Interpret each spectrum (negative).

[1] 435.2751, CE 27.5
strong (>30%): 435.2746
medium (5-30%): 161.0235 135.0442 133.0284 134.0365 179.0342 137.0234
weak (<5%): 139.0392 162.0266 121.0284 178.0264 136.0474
C25H39O6-; most likely C25H40O6 as [M-H]-. No structure assigned.

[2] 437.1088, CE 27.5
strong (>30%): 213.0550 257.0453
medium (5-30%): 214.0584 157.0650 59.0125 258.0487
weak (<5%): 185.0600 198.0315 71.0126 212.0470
C20H21O11-; most likely C20H22O11 as [M-H]-. No structure assigned. (p = 0.89).
Peaks:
157.0650: C11H9O-
185.0600: C12H9O2-
213.0550: C13H9O3-
257.0453: C14H9O5-

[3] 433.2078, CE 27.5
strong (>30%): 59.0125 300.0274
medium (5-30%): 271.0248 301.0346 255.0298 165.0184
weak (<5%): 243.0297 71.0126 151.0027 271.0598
The ion is C20H33O10-.

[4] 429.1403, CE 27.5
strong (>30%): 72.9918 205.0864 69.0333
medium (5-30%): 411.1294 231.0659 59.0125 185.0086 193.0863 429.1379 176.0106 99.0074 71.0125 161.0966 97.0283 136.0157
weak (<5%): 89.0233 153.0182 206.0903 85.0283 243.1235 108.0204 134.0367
C19H25O11-; most likely C19H26O11 as [M-H]-. No structure assigned. (p = 0.97).
Peaks:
161.0966: C11H13O-
185.0086: C7H5O6-
193.0863: C11H13O3-
205.0864: C12H13O3-
231.0659: C13H11O4-
411.1294: C19H23O10- loss of H2O
429.1379: precursor

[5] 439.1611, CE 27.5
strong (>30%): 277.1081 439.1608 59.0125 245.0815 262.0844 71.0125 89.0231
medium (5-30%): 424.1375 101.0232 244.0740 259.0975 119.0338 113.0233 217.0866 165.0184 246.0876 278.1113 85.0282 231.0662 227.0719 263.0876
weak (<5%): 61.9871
C21H27O10-; most likely C21H28O10 as [M-H]-. No structure assigned. (p = 0.79).
Peaks:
217.0866: C13H13O3-
227.0719: C14H11O3-
231.0662: C13H11O4-
244.0740: C14H12O4-•
245.0815: C14H13O4-
259.0975: C15H15O4-
262.0844: C14H14O5-•
277.1081: C15H17O5-
424.1375: C20H24O10-•
439.1608: precursor

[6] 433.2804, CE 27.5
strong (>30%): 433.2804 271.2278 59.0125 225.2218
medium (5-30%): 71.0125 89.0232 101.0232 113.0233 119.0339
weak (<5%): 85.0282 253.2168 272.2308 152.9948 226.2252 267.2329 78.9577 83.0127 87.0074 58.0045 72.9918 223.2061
Mass differences fit C6H10O5 to 271.2278, C6H12O6 to 253.2168. No formula scored well. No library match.

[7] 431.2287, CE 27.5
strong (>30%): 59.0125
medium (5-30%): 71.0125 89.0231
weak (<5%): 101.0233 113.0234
Candidate ion formulas, none certain: C22H31N4O5- 0.09. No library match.

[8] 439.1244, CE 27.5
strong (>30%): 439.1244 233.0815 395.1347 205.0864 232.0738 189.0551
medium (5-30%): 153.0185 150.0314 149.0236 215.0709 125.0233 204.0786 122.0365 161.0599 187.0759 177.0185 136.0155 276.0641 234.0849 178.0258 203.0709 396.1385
Best ion formula, uncertain: C20H23O11-. (p = 0.56).
Peaks:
122.0365: C7H6O2-•
149.0236: C8H5O3-
150.0314: C8H6O3-•
153.0185: C7H5O4-
161.0599: C10H9O2-
177.0185: C9H5O4-
187.0759: C12H11O2-
189.0551: C11H9O3-
203.0709: C12H11O3-
204.0786: C12H12O3-•
205.0864: C12H13O3-
215.0709: C13H11O3-
232.0738: C13H12O4-•
233.0815: C13H13O4-
395.1347: C19H23O9- loss of CO2
439.1244: precursor

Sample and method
Species named by the depositors: Cyperus rotundus
Mass spectrometer: Q Exactive
Title: Reference metabolome of Cyperus rotundus, several tissues, redundant spectra removed
